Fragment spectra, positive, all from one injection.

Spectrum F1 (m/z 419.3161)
{"mz_values": [419.316,149.023,275.164,71.087,127.148,293.175,85.103,57.072], "intensity_values": [100,86,19,14,13,12,7,6], "ion": ["C26H43O4+ (precursor)","C8H5O3+","C17H23O3+","","C9H19+","C17H25O4+","",""]}
Result: Likely Diisononyl phthalate, CC(C)CCCCCCOC(=O)c1ccccc1C(=O)OCCCCCCC(C)C or a close isomer (C26H42O4, [M+H]+). Likely class: Benzene and substituted derivatives. Observed at 293 s.
Ranked candidates for C26H42O4 [M+H]+: Diisononyl phthalate, CC(C)CCCCCCOC(=O)c1ccccc1C(=O)OCCCCCCC(C)C (76%); Bis(3,5,5-trimethylhexyl) phthalate, CC(CCOC(=O)c1ccccc1C(=O)OCCC(C)CC(C)(C)C)CC(C)(C)C (8%); none of these (16%)

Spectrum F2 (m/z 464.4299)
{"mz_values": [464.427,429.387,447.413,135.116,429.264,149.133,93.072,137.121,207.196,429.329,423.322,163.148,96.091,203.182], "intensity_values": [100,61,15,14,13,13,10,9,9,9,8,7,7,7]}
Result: Small ions: 163.148 C12H19+, 149.133 C11H17+, 135.116 C10H15+. Observed at 280 s.

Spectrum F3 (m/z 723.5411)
{"mz_values": [723.542,664.468,540.476], "intensity_values": [100,26,18], "ion": ["C39H77N2NaO6P+ (precursor)","C36H68NNaO6P+ loss of C3H9N",""]}
Result: Tentatively the lipid SM 34:2;O2 (C39H77N2O6P, [M+Na]+). Observed at 313 s.

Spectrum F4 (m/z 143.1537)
{"mz_values": [143.154,101.108,59.063,84.081,102.092,83.000,125.106,60.052], "intensity_values": [100,11,11,6,2,1,1,1], "ion": ["C8H19N2+ (precursor)","C5H13N2+ loss of C3H6","","C5H10N+ loss of C3H9N","","","",""]}
Result: C8H19N2+; most likely C8H18N2 as [M+H]+. No structure assigned. Likely class: Organonitrogen compounds. Observed at 310 s.
Ranked candidates for C8H18N2 [M+H]+: N,N'-di(propan-2-yl)ethene-1,2-diamine, CC(C)NC=CNC(C)C (6%); N,N'-di(propan-2-yl)ethanimidamide, CC(=NC(C)C)NC(C)C (6%); none of these (88%)

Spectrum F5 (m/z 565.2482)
{"mz_values": [565.249,509.186,453.122,223.051,279.113,335.177,271.205,397.061], "intensity_values": [100,70,20,15,10,6,4,4], "ion": ["C29H43O7P2+ (precursor)","C25H35O7P2+ loss of C4H8","C21H27O7P2+","C11H12O3P+","C15H20O3P+","","C19H27O+","C17H19O7P2+"]}
Result: Best ion formula, uncertain: C29H43O7P2+. Observed at 280 s.

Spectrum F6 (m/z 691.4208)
{"mz_values": [413.265,691.415,301.141,184.072], "intensity_values": [100,40,34,19], "ion": ["C24H38NaO4+","C40H60NaO8+ (precursor)","C16H22NaO4+","C9H12O4+•"]}
Result: C40H60NaO8+; most likely C40H60O8 as [M+Na]+. No structure assigned. Observed at 299 s.

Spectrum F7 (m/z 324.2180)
{"mz_values": [324.216,149.023,279.160,205.084,307.179,223.102,289.168,279.095,139.011,181.055,241.135,86.098,289.126,101.061], "intensity_values": [100,61,40,29,11,10,9,9,6,5,4,4,3,3], "ion": ["C18H30NO4+ (precursor)","C8H5O3+","C16H23O4+ loss of C2H7N","","","","","","","","","","",""]}
Result: Best ion formula, uncertain: C18H30NO4+. A better scan would help confirm this. Observed at 300 s.

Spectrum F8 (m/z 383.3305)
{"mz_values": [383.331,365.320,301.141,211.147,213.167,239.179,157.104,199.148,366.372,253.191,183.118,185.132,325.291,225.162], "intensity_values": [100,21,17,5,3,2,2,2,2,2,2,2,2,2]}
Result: Mass differences fit H2O to 365.320. Observed at 310 s.

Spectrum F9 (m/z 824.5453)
{"mz_values": [325.274,385.275,806.570,807.515,184.073,789.509,765.507,641.513], "intensity_values": [100,81,75,42,30,11,7,6], "ion": ["C20H37O3+","C25H37O3+","","C45H76O10P+ loss of NH3","C5H15NO4P+","C45H74O9P+ loss of H2O + NH3","C43H74O9P+ loss of C2H5NO",""]}
Result: C45H79NO10P+; most likely C45H78NO10P as [M+H]+. No structure assigned. Likely class: Glycerophospholipids. Observed at 291 s.

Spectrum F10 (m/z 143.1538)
{"mz_values": [143.154,101.107,59.063,84.081,102.091,125.110,60.049], "intensity_values": [100,11,11,5,2,1,1], "ion": ["C8H19N2+ (precursor)","C5H13N2+ loss of C3H6","","C5H10N+ loss of C3H9N","","",""]}
Result: C8H19N2+; most likely C8H18N2 as [M+H]+. No structure assigned. Likely class: Organonitrogen compounds. Observed at 271 s.
Ranked candidates for C8H18N2 [M+H]+: N,N'-di(propan-2-yl)ethene-1,2-diamine, CC(C)NC=CNC(C)C (6%); N,N'-di(propan-2-yl)ethanimidamide, CC(=NC(C)C)NC(C)C (6%); none of these (88%)

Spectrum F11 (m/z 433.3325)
{"mz_values": [433.333,149.023,71.087,85.102,141.165,289.184,275.164,293.170,127.149,307.193,57.072,416.247,416.329,167.029], "intensity_values": [100,40,14,12,8,7,7,6,6,4,4,3,3,2], "ion": ["C27H45O4+ (precursor)","C8H5O3+","","","","","C17H23O3+","","C9H19+","","","","",""]}
Result: C27H45O4+; most likely C27H44O4 as [M+H]+. No structure assigned. Likely class: Benzene and substituted derivatives. A better scan would help confirm this. Observed at 300 s.
Ranked candidates for C27H44O4 [M+H]+: 2-O-decyl 1-O-nonyl benzene-1,2-dicarboxylate, CCCCCCCCCCOC(=O)c1ccccc1C(=O)OCCCCCCCCC (13%); none of these (87%)

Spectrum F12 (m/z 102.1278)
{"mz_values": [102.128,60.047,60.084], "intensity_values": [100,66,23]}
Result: Best ion formula, uncertain: C6H16N+. Observed at 297 s.

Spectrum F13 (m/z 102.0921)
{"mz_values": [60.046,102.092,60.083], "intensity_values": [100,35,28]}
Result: Best ion formula, uncertain: C5H12NO+. Observed at 315 s.

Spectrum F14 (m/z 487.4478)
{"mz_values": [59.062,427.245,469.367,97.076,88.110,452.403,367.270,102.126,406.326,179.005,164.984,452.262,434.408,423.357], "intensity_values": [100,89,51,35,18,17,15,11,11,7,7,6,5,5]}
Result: Best ion formula, uncertain: C28H59N2O4+. This ion alone may not settle the call. Observed at 275 s.

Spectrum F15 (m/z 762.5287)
{"mz_values": [337.273,311.257,762.526,745.500,184.072,727.487,577.525,621.482], "intensity_values": [100,94,65,43,11,10,7,4], "ion": ["C21H37O3+","C19H35O3+","C40H77NO10P+ (precursor)","C40H74O10P+ loss of NH3","C9H12O4+•","C40H72O9P+ loss of H2O + NH3","","C34H70O7P+"]}
Result: Best ion formula, uncertain: C40H77NO10P+. Observed at 281 s.

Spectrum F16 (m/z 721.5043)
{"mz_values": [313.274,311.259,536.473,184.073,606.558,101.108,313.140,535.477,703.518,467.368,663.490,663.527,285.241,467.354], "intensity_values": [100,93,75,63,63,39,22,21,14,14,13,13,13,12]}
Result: Small ions: 101.108 C5H13N2+. Observed at 301 s.

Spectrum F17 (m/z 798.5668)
{"mz_values": [798.565,391.283,184.072,780.551,149.021,339.291,740.527,313.273,279.159,780.589,261.148,314.277,615.501,340.294], "intensity_values": [100,33,14,10,5,3,3,3,3,2,2,2,2,2], "ion": ["C44H81NO9P+ (precursor)","C24H39O4+","","C44H79NO8P+ loss of H2O","","C21H39O3+","","C19H37O3+","C16H23O4+","","C16H21O3+","","",""]}
Result: C44H81NO9P+; most likely C44H80NO9P as [M+H]+. No structure assigned. Likely class: Glycerophospholipids. A better scan would help confirm this. Observed at 310 s.

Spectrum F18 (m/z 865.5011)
{"mz_values": [865.502,505.234,481.234,387.283,622.317,361.279,363.289,621.324,364.293,385.289,680.568,383.259,847.488,407.246], "intensity_values": [100,13,11,2,1,1,1,1,1,1,1,1,1,1], "ion": ["C48H75NaO10P+ (precursor)","","","","","","C23H39O3+","","","C29H37+","","C25H35O3+","C48H73NaO9P+ loss of H2O",""]}
Result: Best ion formula, uncertain: C48H75NaO10P+. Observed at 283 s.

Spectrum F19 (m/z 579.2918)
{"mz_values": [301.140,579.300], "intensity_values": [100,17], "ion": ["C16H22NaO4+",""]}
Result: Best ion formula, uncertain: C32H44NaO8+. Observed at 298 s.

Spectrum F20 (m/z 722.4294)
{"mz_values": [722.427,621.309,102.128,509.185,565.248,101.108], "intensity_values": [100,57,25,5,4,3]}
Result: Small ions: 102.128 C6H16N+, 101.108 C5H13N2+. Observed at 278 s.

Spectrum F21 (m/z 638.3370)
{"mz_values": [621.310,565.246,509.184,623.130,335.177,453.122,623.320,271.205,279.114,638.337,622.360,223.051,215.143,622.748], "intensity_values": [100,44,32,18,17,14,11,11,11,10,7,7,6,6], "ion": ["C33H51O7P2+ loss of NH3","C29H43O7P2+ loss of C4H11N","C25H35O7P2+","","C19H28O3P+","C21H27O7P2+","","C19H27O+","C15H20O3P+","C33H54NO7P2+ (precursor)","","C11H12O3P+","C15H19O+",""]}
Result: Best ion formula, uncertain: C33H54NO7P2+. Observed at 282 s.
Ranked candidates for C33H50O7P2 [M+NH4]+: CC(C)(C)c1ccc(OP2OCC3(CO2)COP(=O)(Oc2ccc(C(C)(C)C)cc2C(C)(C)C)OC3)c(C(C)(C)C)c1 (39%); none of these (61%)

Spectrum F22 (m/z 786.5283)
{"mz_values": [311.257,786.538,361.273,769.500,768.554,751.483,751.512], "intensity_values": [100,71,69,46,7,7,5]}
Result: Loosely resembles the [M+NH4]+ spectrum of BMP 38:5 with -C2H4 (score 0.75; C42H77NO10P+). Mass differences fit NH3 to 769.500. Observed at 278 s.

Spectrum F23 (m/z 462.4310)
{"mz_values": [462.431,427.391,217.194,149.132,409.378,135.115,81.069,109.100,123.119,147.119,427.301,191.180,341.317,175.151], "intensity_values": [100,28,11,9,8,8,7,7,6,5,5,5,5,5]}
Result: Composition C30H56NO2+; not identified further. Observed at 311 s.

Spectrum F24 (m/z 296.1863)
{"mz_values": [149.023,279.159,205.086], "intensity_values": [100,18,17], "ion": ["C8H5O3+","C16H23O4+ loss of NH3",""]}
Result: Likely Dibutyl phthalate, CCCCOC(=O)c1ccccc1C(=O)OCCCC or a close isomer (C16H22O4, [M+NH4]+). Likely class: Benzene and substituted derivatives. Observed at 310 s.
Ranked candidates for C16H22O4 [M+NH4]+: Dibutyl phthalate, CCCCOC(=O)c1ccccc1C(=O)OCCCC (45%); Diisobutyl phthalate, CC(C)COC(=O)c1ccccc1C(=O)OCC(C)C (3%); none of these (52%)

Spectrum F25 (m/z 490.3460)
{"mz_values": [473.317,361.192,417.255,305.131,490.350,249.066], "intensity_values": [100,45,33,10,9,4], "ion": ["C29H46O3P+ loss of NH3","C21H30O3P+","C25H38O3P+ loss of C4H11N","C17H22O3P+","","C13H14O3P+"]}
Result: Best ion formula, uncertain: C29H49NO3P+. Observed at 277 s.
Ranked candidates for C29H45O3P [M+NH4]+: bis(2,4-ditert-butylphenyl) methyl phosphite, COP(Oc1ccc(C(C)(C)C)cc1C(C)(C)C)Oc1ccc(C(C)(C)C)cc1C(C)(C)C (30%); CC(C)(C)c1ccc(OP(C)(=O)Oc2ccc(C(C)(C)C)cc2C(C)(C)C)c(C(C)(C)C)c1 (11%); none of these (59%)

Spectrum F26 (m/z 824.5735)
{"mz_values": [824.575,806.567,547.470,184.073,765.507,641.509], "intensity_values": [100,62,13,13,4,3], "ion": ["C44H84NNaO9P+ (precursor)","C44H82NNaO8P+ loss of H2O","","","C41H75NaO9P+ loss of C3H9N",""]}
Result: Tentatively the lipid PC 36:2;O (C44H84NO9P, [M+Na]+). This ion alone may not settle the call. Observed at 274 s.

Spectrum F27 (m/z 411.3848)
{"mz_values": [411.382,109.100,393.369,127.111,267.268,67.055,394.350,393.252,81.073,59.062], "intensity_values": [100,46,21,13,5,2,2,2,2,2], "ion": ["C26H51O3+ (precursor)","C8H13+","","C8H15O+","C18H35O+","C5H7+","","","",""]}
Result: Best ion formula, uncertain: C26H51O3+. A better scan would help confirm this. Observed at 274 s.
Ranked candidates for C26H50O3 [M+H]+: 4-(oxolan-2-yl)butan-2-yl octadecanoate, CCCCCCCCCCCCCCCCCC(=O)OC(C)CCC1CCCO1 (11%); octyl (Z,12R)-12-hydroxyoctadec-9-enoate, CCCCCCCCOC(=O)CCCCCCCC=CCC(O)CCCCCC (3%); none of these (86%)

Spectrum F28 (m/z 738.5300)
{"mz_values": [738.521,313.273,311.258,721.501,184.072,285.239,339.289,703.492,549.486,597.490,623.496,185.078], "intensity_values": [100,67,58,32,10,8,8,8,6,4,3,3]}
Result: Mass differences fit NH3 to 721.501, H2O + NH3 to 703.492. Observed at 299 s.

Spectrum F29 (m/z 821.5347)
{"mz_values": [821.533,339.289,385.275,803.519,804.514,649.519], "intensity_values": [100,92,47,8,6,5], "ion": ["C46H78O10P+ (precursor)","C21H39O3+","C25H37O3+","C46H76O9P+ loss of H2O","",""]}
Result: Best ion formula, uncertain: C46H78O10P+. Observed at 311 s.

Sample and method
Run details: run type: pooled QC; method: QTOF positive mode
Dataset: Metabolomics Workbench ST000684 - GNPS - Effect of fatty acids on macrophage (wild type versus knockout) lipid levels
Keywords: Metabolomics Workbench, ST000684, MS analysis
